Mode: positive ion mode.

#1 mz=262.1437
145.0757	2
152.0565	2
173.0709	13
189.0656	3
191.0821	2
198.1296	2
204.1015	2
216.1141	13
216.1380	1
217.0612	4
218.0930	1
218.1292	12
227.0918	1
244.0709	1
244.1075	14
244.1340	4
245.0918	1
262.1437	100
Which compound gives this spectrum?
Ion formula probably C15H20NO3+. tR 138 s.

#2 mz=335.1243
102.0550	13	C4H8NO2+
128.0706	12	C6H10NO2+
146.0813	9	C6H12NO3+ (C10H7NO3 lost)
174.0762	25	C7H12NO4+ (C9H7NO2 lost)
188.0916	27	C8H14NO4+ (C8H5NO2 lost)
245.1304	5
247.1086	5	C13H15N2O3+ (C3H4O3 lost)
271.1060	6
273.0871	6	C14H13N2O4+ (C2H6O2 lost)
273.1239	10	C15H17N2O3+ (CH2O3 lost)
289.1180	14	C15H17N2O4+ (CH2O2 lost)
289.1554	7
291.1353	6
291.1721	6
299.1019	8	C16H15N2O4+ (2 H2O lost)
317.1142	34
317.1505	33
335.1240	100	C16H19N2O6+ precursor
Which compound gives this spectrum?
Ion formula probably C16H19N2O6+. Estimated probability 0.65. tR 166 s.

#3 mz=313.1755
86.0965	6	C5H12N+
99.0440	7	C5H7O2+
101.0598	8	C5H9O2+
130.1592	9	C8H20N+ (C7H5NO5 lost)
137.1070	16	C8H13N2+ (C7H12O5 lost)
149.1072	13	C9H13N2+ (C6H12O5 lost)
161.1074	19	C10H13N2+ (C5H12O5 lost)
179.1182	9	C10H15N2O+ (C5H10O4 lost)
191.1185	6	C11H15N2O+ (C4H10O4 lost)
253.1557	8
267.1094	5	C13H17NO5+•
269.1299	6
271.1649	11	C13H23N2O4+ (C2H2O lost)
277.1072	6
295.0755	5
295.1107	13
295.1670	29
313.1742	100	C15H25N2O5+ precursor
Best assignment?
Ion C15H25N2O5+, likely [M+H]+ of C15H24N2O5; structure open. Likely class: Benzene and substituted derivatives. This scan alone may not settle the call. Estimated probability 0.89. tR 199 s.
Structure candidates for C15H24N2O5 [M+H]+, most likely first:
  CC(=O)Nc1cc(C)c(C)cc1NCC(O)C(O)C(O)CO (in silico), p=0.10
  none of these, p=0.90

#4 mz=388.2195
86.0966	48	C5H12N+
87.0442	23	C4H7O2+
89.0597	75	C4H9O2+
133.0858	51	C6H13O3+
158.0926	63	C6H12N3O2+
186.0875	77	C7H12N3O3+
285.1561	48	C12H21N4O4+ (C4H9NO2 lost)
289.1073	22
307.1173	33
325.1276	28
335.1119	37
335.1493	27
342.1363	24
344.1536	28
353.1223	64
370.1236	41
370.1735	100
371.1292	32
What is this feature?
Ion C16H30N5O6+, likely [M+H]+ of C16H29N5O6; structure open. This scan alone may not settle the call. Estimated probability 0.86. tR 212 s.

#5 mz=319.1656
215.1175	4	C13H15N2O+ (C4H8O3 lost)
216.1015	3	C13H14NO2+ (C4H9NO2 lost)
228.1026	3	C14H14NO2+ (C3H9NO2 lost)
230.1175	3	C14H16NO2+ (C3H7NO2 lost)
255.1111	3
257.1289	4	C15H17N2O2+ (C2H6O2 lost)
258.1143	3
259.1071	8	C14H15N2O3+ (C3H8O lost)
259.1434	8	C15H19N2O2+ (C2H4O2 lost)
273.1225	8	C15H17N2O3+ (C2H6O lost)
274.1079	3	C15H16NO4+ (C2H7N lost)
277.1176	3	C14H17N2O4+ (C3H6 lost)
287.1031	5
287.1391	20	C16H19N2O3+ (CH4O lost)
301.0813	4
301.1180	33
301.1543	10	C17H21N2O3+ (H2O lost)
319.1665	100	C17H23N2O4+ precursor
Which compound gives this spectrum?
Ion C17H23N2O4+, likely [M+H]+ of C17H22N2O4; structure open. Estimated probability 0.79. tR 250 s.

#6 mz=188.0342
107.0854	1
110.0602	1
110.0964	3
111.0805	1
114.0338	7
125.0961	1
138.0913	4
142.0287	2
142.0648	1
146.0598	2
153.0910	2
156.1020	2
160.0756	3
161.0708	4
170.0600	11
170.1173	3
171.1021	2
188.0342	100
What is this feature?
Losses from the precursor: CH2O2 to 142.0287, C2H2O3 to 114.0338. Low-mass fragments fit 110.0602 C6H8NO+. tR 252 s.

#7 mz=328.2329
86.0967	6
89.0597	91	C4H9O2+
117.0910	100	C6H13O2+ (*CCOCCOCC)
133.0859	57	C6H13O3+ (C8H21NO4 lost)
161.1173	21	C8H17O3+ (*CCOCCOCCOCC)
177.0908	4	C11H13O2+ (C3H21NO5 lost)
177.1123	17	C8H17O4+ (C6H17NO3 lost)
247.0968	4
250.0363	4
265.1057	6
275.1272	5
293.1015	9
293.1378	9
310.1136	8
310.1482	4
311.1132	8
311.1502	6
311.2062	48	C14H31O7+ (NH3 lost)
What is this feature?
[M+NH4]+ of C14H30O7, probably CCOCCOCCOCCOCCOCCOCCO. Likely class: Organooxygen compounds. Estimated probability 0.71. tR 256 s.
Structure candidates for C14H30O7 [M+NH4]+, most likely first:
  CCOCCOCCOCCOCCOCCOCCO, p=0.71
  none of these, p=0.29

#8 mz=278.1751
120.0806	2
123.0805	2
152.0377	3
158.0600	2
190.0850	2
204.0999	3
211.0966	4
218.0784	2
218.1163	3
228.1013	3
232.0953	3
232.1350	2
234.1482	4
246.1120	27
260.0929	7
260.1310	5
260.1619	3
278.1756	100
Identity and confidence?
Ion formula probably C16H24NO3+. This spectrum alone may not be enough to confirm it. tR 257 s.

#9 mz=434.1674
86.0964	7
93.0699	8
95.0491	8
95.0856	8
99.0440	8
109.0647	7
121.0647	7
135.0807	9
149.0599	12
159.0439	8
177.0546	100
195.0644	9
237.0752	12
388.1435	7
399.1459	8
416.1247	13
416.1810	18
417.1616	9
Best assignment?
Low-mass fragments fit 135.0807 C9H11O+, 121.0647 C8H9O+, 109.0647 C7H9O+, 99.0440 C5H7O2+, 95.0856 C7H11+, 95.0491 C6H7O+, 93.0699 C7H9+, 86.0964 C5H12N+. tR 263 s.

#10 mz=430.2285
87.0441	3
89.0598	5	C4H9O2+
103.0389	44	C4H7O3+
103.0753	7	C5H11O2+
117.0546	100	C5H9O3+ (*CCOCC(=O)OC)
133.0858	4	C6H13O3+
136.0757	18
137.0793	10
147.0652	5	C6H11O4+
147.1012	3
161.0810	10	C7H13O4+ (*CCOCCOCC(=O)OC)
349.1279	4
367.1380	3
377.1188	3
377.1624	3
395.1277	6
395.1714	3
430.2293	7	C17H36NO11+ precursor
Which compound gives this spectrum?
[M+NH4]+ of C17H32O11, probably COC(=O)COCCOCCOCCOCCOCCOCCOCC(=O)O. Likely class: Carboxylic acids and derivatives. Estimated probability 0.71. tR 269 s.
Structure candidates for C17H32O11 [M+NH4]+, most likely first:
  COC(=O)COCCOCCOCCOCCOCCOCCOCC(=O)O, p=0.71
  none of these, p=0.29

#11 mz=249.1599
75.0443	3
97.0649	4
105.0700	2
107.0856	5	C8H11+ (C6H10N2O2 lost)
115.0754	13	C6H11O2+ (C8H10N2 lost)
145.1012	2
149.0963	4
161.0962	2
174.1152	4
189.0894	2
189.1416	2
202.1095	3
203.1048	3
203.1566	3
217.1338	100	C13H17N2O+ (CH4O lost)
231.1129	3
232.0969	2
249.1602	67	C14H21N2O2+ precursor
What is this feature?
Ion C14H21N2O2+, likely [M+H]+ of C14H20N2O2; structure open. Estimated probability 0.82. tR 269 s.

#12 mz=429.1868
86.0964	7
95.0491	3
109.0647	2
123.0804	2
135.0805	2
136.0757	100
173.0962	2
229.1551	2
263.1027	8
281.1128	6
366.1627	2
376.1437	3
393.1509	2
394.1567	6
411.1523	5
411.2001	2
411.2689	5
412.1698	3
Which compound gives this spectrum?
Candidate ion formulas, none certain: C19H29N2O9+ (75% of fragment height). Low-mass fragments fit 136.0757 C8H10NO+, 86.0964 C5H12N+. tR 270 s.

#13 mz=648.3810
86.0964	4
87.0441	18	C4H7O2+
89.0597	51	C4H9O2+
99.0439	16	C5H7O2+
111.0440	12	C6H7O2+
125.0600	6	C7H9O2+
131.0706	4
133.0859	36	C6H13O3+
137.0595	3
155.0700	12	C8H11O3+
162.0549	8	C9H8NO2+
173.0808	4
177.1120	9	C8H17O4+
256.0151	100
257.0179	3
258.0123	45
260.0093	4
631.3522	7	C28H55O15+ (NH3 lost)
What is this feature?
Ion C28H58NO15+, likely [M+NH4]+ of C28H54O15; structure open. This scan alone may not settle the call. Estimated probability 0.90. tR 275 s.
Structure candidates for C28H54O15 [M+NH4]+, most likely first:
  OCCOCCOCCOCCOCCOCCOC1COC2C(OCCOCCOCCOCCOCCO)COC12 (in silico), p=0.11
  none of these, p=0.89

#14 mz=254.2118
87.0806	4	C5H11O+ (C10H17NO lost)
89.0598	29
110.0966	2	C7H12N+ (C8H16O2 lost)
131.1067	9	C7H15O2+ (C8H13N lost)
133.0858	10
154.1227	6	C9H16NO+ (C6H12O lost)
195.1226	5
208.0984	3
218.1173	5
222.1126	3
222.1853	10	C14H24NO+ (CH4O lost)
236.0929	2
236.1308	4
236.2008	12	C15H26NO+ (H2O lost)
237.1127	3
237.1699	17
239.0932	5
254.2120	100	C15H28NO2+ precursor
Identity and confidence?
Ion formula probably C15H28NO2+. Estimated probability 0.84. tR 276 s.

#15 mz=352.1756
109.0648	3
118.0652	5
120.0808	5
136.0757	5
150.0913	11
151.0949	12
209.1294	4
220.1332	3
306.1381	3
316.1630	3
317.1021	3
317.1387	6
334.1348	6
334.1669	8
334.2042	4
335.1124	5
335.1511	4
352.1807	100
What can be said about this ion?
Losses from the precursor: H2O + NH3 to 317.1387, C5H8O4 to 220.1332. Low-mass fragments fit 150.0913 C9H12NO+, 136.0757 C8H10NO+, 120.0808 C8H10N+, 118.0652 C8H8N+, 109.0648 C7H9O+. tR 277 s.

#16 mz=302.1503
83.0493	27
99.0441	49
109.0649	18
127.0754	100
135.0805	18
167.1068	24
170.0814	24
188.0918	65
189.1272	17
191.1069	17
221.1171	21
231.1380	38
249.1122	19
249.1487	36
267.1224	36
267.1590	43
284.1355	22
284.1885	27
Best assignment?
Low-mass fragments fit 170.0814 C8H12NO3+, 167.1068 C10H15O2+, 135.0805 C9H11O+, 127.0754 C7H11O2+, 109.0649 C7H9O+, 99.0441 C5H7O2+, 83.0493 C5H7O+. tR 281 s.

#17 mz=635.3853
84.0808	3
86.0964	4
87.0440	19	C4H7O2+
89.0598	100	C4H9O2+ (*CCOCCO)
95.0493	2
107.0699	3
120.0807	6
131.0701	5	C6H11O3+
133.0859	60	C6H13O3+ (*CCOCCOCCO)
135.0803	3
175.0967	2
177.1124	14	C8H17O4+ (*CCOCCOCCOCCO)
193.0862	2
229.1334	5
331.1283	2
371.1630	2
465.0807	2
617.2137	4
Which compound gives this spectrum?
[M+H]+ of C28H58O15, probably HO-PEG14-OH, OCCOCCOCCOCCOCCOCCOCCOCCOCCOCCOCCOCCOCCOCCO. Likely class: Organooxygen compounds. Estimated probability 0.81. tR 286 s.
Structure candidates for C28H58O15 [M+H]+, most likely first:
  HO-PEG14-OH, OCCOCCOCCOCCOCCOCCOCCOCCOCCOCCOCCOCCOCCOCCO, p=0.81
  none of these, p=0.19

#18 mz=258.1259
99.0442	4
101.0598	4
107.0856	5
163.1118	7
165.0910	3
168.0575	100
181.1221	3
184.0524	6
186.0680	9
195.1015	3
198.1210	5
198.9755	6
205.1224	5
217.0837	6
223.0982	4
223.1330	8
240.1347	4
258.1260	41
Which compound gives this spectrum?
Candidate ion formulas, none certain: C13H21ClNO2+ (63% of fragment height). Low-mass fragments fit 163.1118 C11H15O+, 107.0856 C8H11+. tR 298 s.

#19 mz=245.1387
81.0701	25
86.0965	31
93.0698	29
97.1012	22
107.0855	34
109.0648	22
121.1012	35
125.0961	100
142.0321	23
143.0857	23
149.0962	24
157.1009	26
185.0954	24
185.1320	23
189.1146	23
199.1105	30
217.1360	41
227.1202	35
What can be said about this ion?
Low-mass fragments fit 125.0961 C8H13O+, 109.0648 C7H9O+, 107.0855 C8H11+, 97.1012 C7H13+, 93.0698 C7H9+, 86.0965 C5H12N+, 81.0701 C6H9+. tR 303 s.

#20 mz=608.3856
86.0966	4
87.0441	100	C4H7O2+
88.0474	6
89.0597	35	C4H9O2+ (*CCOCCO)
90.0629	2
95.0490	6	C6H7O+
113.0596	21	C6H9O2+
117.0909	3
131.0703	9	C6H11O3+
133.0859	21	C6H13O3+ (*CCOCCOCCO)
139.0753	2
157.0856	3
175.0958	4
177.1125	5	C8H17O4+ (*CCOCCOCCOCCO)
201.1118	3
219.1225	3
273.1459	6
What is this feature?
[M+NH4]+ of C26H54O14, probably HO-PEG13-OH, OCCOCCOCCOCCOCCOCCOCCOCCOCCOCCOCCOCCOCCO. Likely class: Organooxygen compounds. Estimated probability 0.78. tR 316 s.
Structure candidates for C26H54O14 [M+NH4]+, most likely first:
  HO-PEG13-OH, OCCOCCOCCOCCOCCOCCOCCOCCOCCOCCOCCOCCOCCO, p=0.78
  none of these, p=0.22

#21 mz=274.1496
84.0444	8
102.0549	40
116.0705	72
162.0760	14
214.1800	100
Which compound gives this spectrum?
No annotation. tR 318 s.

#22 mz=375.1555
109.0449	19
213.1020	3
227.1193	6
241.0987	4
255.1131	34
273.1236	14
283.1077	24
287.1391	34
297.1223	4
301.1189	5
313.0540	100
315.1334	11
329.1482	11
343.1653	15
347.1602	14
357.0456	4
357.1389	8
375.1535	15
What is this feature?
Losses from the precursor: CO to 347.1602, C2H4O2 to 315.1334. tR 329 s.

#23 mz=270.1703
81.0700	9	C6H9+ (C8H15NO4 lost)
107.0856	9	C8H11+ (C6H13NO4 lost)
109.1012	7	C8H13+ (C6H11NO4 lost)
119.0855	5	C9H11+ (C5H13NO4 lost)
123.0440	47	C7H7O2+ (C7H17NO2 lost)
123.1168	6	C9H15+ (C5H9NO4 lost)
133.1011	6	C10H13+ (C4H11NO4 lost)
137.0596	5	C8H9O2+ (C6H15NO2 lost)
147.0804	10	C10H11O+ (C4H13NO3 lost)
161.1325	20	C12H17+ (C2H7NO4 lost)
171.1169	8	C13H15+ (CH9NO4 lost)
189.1274	22	C13H17O+ (CH7NO3 lost)
199.1118	6	C14H15O+ (H9NO3 lost)
207.1380	12	C13H19O2+ (CH5NO2 lost)
217.1224	8	C14H17O2+ (2 H2O + NH3 lost)
235.1329	33	C14H19O3+ (H2O + NH3 lost)
252.1591	22	C14H22NO3+ (H2O lost)
253.1435	100	C14H21O4+ (NH3 lost)
Identity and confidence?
Ion C14H24NO4+, likely [M+H]+ of C14H23NO4; structure open. Estimated probability 0.87. tR 341 s.

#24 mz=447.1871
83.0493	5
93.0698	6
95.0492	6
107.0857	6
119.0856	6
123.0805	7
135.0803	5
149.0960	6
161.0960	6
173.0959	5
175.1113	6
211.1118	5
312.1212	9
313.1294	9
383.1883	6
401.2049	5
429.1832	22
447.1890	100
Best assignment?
Losses from the precursor: C12H20O10 to 123.0805. Low-mass fragments fit 149.0960 C10H13O+, 135.0803 C9H11O+, 123.0805 C8H11O+, 119.0856 C9H11+, 107.0857 C8H11+, 95.0492 C6H7O+, 93.0698 C7H9+, 83.0493 C5H7O+. tR 358 s.

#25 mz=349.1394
81.0700	12	C6H9+
95.0492	13	C6H7O+
95.0855	12	C7H11+
107.0855	15	C8H11+
109.0647	13	C7H9O+
119.0855	13	C9H11+
135.0803	13	C9H11O+
136.0756	13	C8H10NO+
145.1013	12	C11H13+
164.0706	17	C9H10NO2+ (C8H11NO4 lost)
264.0802	100
285.1489	21
290.0591	15
303.1597	13
313.1438	14
317.1128	24	C16H17N2O5+ (CH4O lost)
331.1545	26
331.1914	17
What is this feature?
Ion C17H21N2O6+, likely [M+H]+ of C17H20N2O6; structure open. This scan alone may not settle the call. Estimated probability 0.73. tR 369 s.

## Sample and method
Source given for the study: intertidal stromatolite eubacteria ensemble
Instrument: Q Exactive
Material: pool water (dissolved organic matter)
Setting: stromatolite barrage pool
Method: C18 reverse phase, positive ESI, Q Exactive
Extract: methanol (100%)
Site: S10
Study: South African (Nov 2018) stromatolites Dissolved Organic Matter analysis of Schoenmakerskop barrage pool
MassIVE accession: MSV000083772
